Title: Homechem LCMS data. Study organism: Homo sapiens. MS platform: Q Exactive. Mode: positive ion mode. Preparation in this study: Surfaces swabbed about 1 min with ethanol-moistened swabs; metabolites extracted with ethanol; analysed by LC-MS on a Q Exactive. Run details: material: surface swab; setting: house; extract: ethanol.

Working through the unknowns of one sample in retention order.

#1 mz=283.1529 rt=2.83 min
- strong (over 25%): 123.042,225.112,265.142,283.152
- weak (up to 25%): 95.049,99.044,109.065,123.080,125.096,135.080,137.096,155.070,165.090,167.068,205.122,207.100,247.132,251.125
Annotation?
Mass differences fit H2O to 265.142, 2 H2O to 247.132, C6H10O4 to 137.096. Fragments with one fitting formula: 155.070 C8H11O3+, 137.096 C9H13O+, 135.080 C9H11O+, 125.096 C8H13O+, 123.080 C8H11O+, 109.065 C7H9O+, 99.044 C5H7O2+, 95.049 C6H7O+.

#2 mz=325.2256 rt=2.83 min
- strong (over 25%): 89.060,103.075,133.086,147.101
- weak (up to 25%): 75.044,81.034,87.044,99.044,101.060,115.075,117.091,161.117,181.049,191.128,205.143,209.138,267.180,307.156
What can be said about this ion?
Fragments with one fitting formula: 147.101 C7H15O3+, 133.086 C6H13O3+, 103.075 C5H11O2+, 101.060 C5H9O2+, 89.060 C4H9O2+, 87.044 C4H7O2+, 75.044 C3H7O2+.

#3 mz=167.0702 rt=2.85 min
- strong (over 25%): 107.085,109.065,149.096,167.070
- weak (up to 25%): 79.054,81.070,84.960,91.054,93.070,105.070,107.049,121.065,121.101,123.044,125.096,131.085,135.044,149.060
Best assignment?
C9H11O3+; most likely C9H10O3 as [M+H]+. No structure assigned. Confidence 0.84.
Peak assignments: 79.054: C6H7+ | 81.070: C6H9+ | 91.054: C7H7+ | 93.070: C7H9+ | 105.070: C8H9+ | 107.049: C7H7O+ | 109.065: C7H9O+ | 121.065: C8H9O+ | 123.044: C7H7O2+ | 135.044: C8H7O2+ | 149.060: C9H9O2+ | 167.070: precursor

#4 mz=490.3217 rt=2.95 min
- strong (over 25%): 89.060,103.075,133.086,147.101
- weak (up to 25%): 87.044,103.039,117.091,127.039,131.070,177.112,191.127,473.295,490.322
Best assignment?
[M+NH4]+ of C21H44O11, probably COCCOCCOCCOCCOCCOCCOCCOCCOCCOCCO. Confidence 0.75.
Ranked candidates for C21H44O11 [M+NH4]+: COCCOCCOCCOCCOCCOCCOCCOCCOCCOCCO (0.75) | none of these (0.25)
Peak assignments: 87.044: C4H7O2+ | 89.060: C4H9O2+ | 103.075: C5H11O2+ (*CCOCCOC) | 133.086: C6H13O3+ | 147.101: C7H15O3+ (*CCOCCOCCOC) | 177.112: C8H17O4+ | 473.295: C21H45O11+ | 490.322: precursor

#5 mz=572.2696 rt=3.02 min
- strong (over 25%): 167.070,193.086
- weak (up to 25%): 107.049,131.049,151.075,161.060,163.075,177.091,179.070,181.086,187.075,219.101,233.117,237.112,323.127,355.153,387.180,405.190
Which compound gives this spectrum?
Tentatively Ssioriside, COc1cc(CC(CO)C(COC2OCC(O)C(O)C2O)Cc2cc(OC)c(O)c(OC)c2)cc(OC)c1O or a related isomer (C27H38O12, [M+NH4]+). Confidence 0.69.
Ranked candidates for C27H38O12 [M+NH4]+: Ssioriside, COc1cc(CC(CO)C(COC2OCC(O)C(O)C2O)Cc2cc(OC)c(O)c(OC)c2)cc(OC)c1O (0.69) | none of these (0.31)
Peak assignments: 131.049: C9H7O+ | 151.075: C9H11O2+ | 161.060: C10H9O2+ | 163.075: C10H11O2+ | 167.070: C9H11O3+ | 179.070: C10H11O3+ | 181.086: C10H13O3+ | 193.086: C11H13O3+ | 233.117: C14H17O3+ | 405.190: C22H29O7+

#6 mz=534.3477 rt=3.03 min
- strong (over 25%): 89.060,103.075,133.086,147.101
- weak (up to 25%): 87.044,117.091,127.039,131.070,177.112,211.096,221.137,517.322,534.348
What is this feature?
[M+NH4]+ of C23H48O12, probably COCCOCCOCCOCCOCCOCCOCCOCCOCCOCCOCCO. Likely class: Organooxygen compounds. Confidence 0.77.
Ranked candidates for C23H48O12 [M+NH4]+: COCCOCCOCCOCCOCCOCCOCCOCCOCCOCCOCCO (0.77) | none of these (0.23)
Peak assignments: 87.044: C4H7O2+ | 89.060: C4H9O2+ | 103.075: C5H11O2+ (*CCOCCOC) | 133.086: C6H13O3+ | 147.101: C7H15O3+ (*CCOCCOCCOC) | 177.112: C8H17O4+ | 211.096: C11H15O4+ | 517.322: C23H49O12+ | 534.348: precursor

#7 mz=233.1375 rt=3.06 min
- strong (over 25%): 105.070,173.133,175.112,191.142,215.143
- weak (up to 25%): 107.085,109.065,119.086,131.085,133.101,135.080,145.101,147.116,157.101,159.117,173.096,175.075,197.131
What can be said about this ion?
The ion is C11H21O5+. This ion alone may not settle the call.

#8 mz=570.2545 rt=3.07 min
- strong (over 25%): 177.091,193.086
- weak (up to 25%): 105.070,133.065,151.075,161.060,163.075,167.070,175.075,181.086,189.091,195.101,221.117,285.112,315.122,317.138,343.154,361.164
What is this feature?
Tentatively COc1cc(C2Oc3c(OC)cc(CCCO)cc3C2COC2OC(CO)C(O)C(O)C2O)cc(OC)c1O or a related isomer (C27H36O12, [M+NH4]+). Confidence 0.52.
Ranked candidates for C27H36O12 [M+NH4]+: COc1cc(C2Oc3c(OC)cc(CCCO)cc3C2COC2OC(CO)C(O)C(O)C2O)cc(OC)c1O (0.25) | none of these (0.75)
Peak assignments: 133.065: C9H9O+ | 151.075: C9H11O2+ | 161.060: C10H9O2+ | 167.070: C9H11O3+ | 177.091: C11H13O2+ | 181.086: C10H13O3+ | 189.091: C12H13O2+ | 193.086: C11H13O3+ | 195.101: C11H15O3+ | 221.117: C13H17O3+ | 317.138: C18H21O5+ | 361.164: C20H25O6+

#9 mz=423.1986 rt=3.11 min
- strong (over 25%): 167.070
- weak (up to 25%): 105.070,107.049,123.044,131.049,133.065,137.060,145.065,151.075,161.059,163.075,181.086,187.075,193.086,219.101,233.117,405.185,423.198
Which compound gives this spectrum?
[M+H]+ of C22H30O8; best candidate, uncertain: 5,5'-Dimethoxysecoisolariciresinol, COc1cc(CC(CO)C(CO)Cc2cc(OC)c(O)c(OC)c2)cc(OC)c1O. Confidence 0.56.
Ranked candidates for C22H30O8 [M+H]+: 5,5'-Dimethoxysecoisolariciresinol, COc1cc(CC(CO)C(CO)Cc2cc(OC)c(O)c(OC)c2)cc(OC)c1O (0.56) | COc1cc(CC(O)C(O)CC(O)CCc2cc(OC)c(O)c(OC)c2)ccc1O (0.04) | none of these (0.40)
Peak assignments: 107.049: C7H7O+ | 131.049: C9H7O+ | 133.065: C9H9O+ | 161.059: C10H9O2+ | 163.075: C10H11O2+ | 167.070: C9H11O3+ | 193.086: C11H13O3+ | 423.198: precursor

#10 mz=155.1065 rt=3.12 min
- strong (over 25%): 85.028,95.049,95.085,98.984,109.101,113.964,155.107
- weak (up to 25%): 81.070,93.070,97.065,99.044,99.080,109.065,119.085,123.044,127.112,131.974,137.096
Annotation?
C9H15O2+; most likely C9H14O2 as [M+H]+. No structure assigned. Confidence 0.84.
Peak assignments: 81.070: C6H9+ | 85.028: C4H5O2+ | 93.070: C7H9+ | 95.049: C6H7O+ | 95.085: C7H11+ | 97.065: C6H9O+ | 99.044: C5H7O2+ | 99.080: C6H11O+ | 109.065: C7H9O+ | 109.101: C8H13+ | 119.085: C9H11+ | 127.112: C8H15O+ | 137.096: C9H13O+ | 155.107: precursor

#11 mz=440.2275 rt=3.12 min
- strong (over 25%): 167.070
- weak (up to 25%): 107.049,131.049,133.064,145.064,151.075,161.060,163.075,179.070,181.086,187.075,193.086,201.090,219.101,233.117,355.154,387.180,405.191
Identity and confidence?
[M+NH4]+ of C22H30O8; best candidate, uncertain: 5,5'-Dimethoxysecoisolariciresinol, COc1cc(CC(CO)C(CO)Cc2cc(OC)c(O)c(OC)c2)cc(OC)c1O. Confidence 0.54.
Ranked candidates for C22H30O8 [M+NH4]+: 5,5'-Dimethoxysecoisolariciresinol, COc1cc(CC(CO)C(CO)Cc2cc(OC)c(O)c(OC)c2)cc(OC)c1O (0.54) | none of these (0.46)
Peak assignments: 107.049: C7H7O+ | 131.049: C9H7O+ | 161.060: C10H9O2+ | 163.075: C10H11O2+ | 167.070: C9H11O3+ | 181.086: C10H13O3+ | 193.086: C11H13O3+ | 355.154: C21H23O5+ | 405.191: C22H29O7+

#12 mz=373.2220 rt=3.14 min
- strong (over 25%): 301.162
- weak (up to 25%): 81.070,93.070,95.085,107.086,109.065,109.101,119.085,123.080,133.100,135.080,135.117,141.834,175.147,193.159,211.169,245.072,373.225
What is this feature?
C19H33O7+; most likely C19H32O7 as [M+H]+. No structure assigned.

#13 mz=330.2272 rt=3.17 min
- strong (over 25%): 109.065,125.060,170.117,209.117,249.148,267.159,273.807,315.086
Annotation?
The ion is C17H32NO5+. Confidence 0.92.
Peak assignments: 109.065: C7H9O+ | 125.060: C7H9O2+ | 170.117: C9H16NO2+ | 249.148: C15H21O3+ | 267.159: C15H23O4+

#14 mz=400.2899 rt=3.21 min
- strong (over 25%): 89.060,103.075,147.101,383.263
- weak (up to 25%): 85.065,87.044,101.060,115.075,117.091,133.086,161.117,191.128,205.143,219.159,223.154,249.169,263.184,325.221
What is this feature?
C18H42NO8+; most likely C18H38O8 as [M+NH4]+. No structure assigned. Confidence 0.85.
Peak assignments: 85.065: C5H9O+ | 87.044: C4H7O2+ | 89.060: C4H9O2+ | 101.060: C5H9O2+ | 103.075: C5H11O2+ | 117.091: C6H13O2+ | 133.086: C6H13O3+ | 147.101: C7H15O3+ | 161.117: C8H17O3+ | 191.128: C9H19O4+ | 205.143: C10H21O4+ | 223.154: C10H23O5+ | 383.263: C18H39O8+

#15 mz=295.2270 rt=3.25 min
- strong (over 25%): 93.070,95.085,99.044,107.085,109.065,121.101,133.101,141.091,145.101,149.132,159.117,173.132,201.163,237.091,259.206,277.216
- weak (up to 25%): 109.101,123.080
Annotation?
C18H31O3+; most likely C18H30O3 as [M+H]+. No structure assigned. Confidence 0.89.
Peak assignments: 93.070: C7H9+ | 95.085: C7H11+ | 99.044: C5H7O2+ | 107.085: C8H11+ | 109.065: C7H9O+ | 109.101: C8H13+ | 121.101: C9H13+ | 123.080: C8H11O+ | 133.101: C10H13+ | 141.091: C8H13O2+ | 145.101: C11H13+ | 149.132: C11H17+ | 159.117: C12H15+ | 201.163: C15H21+ | 259.206: C18H27O+ | 277.216: C18H29O2+
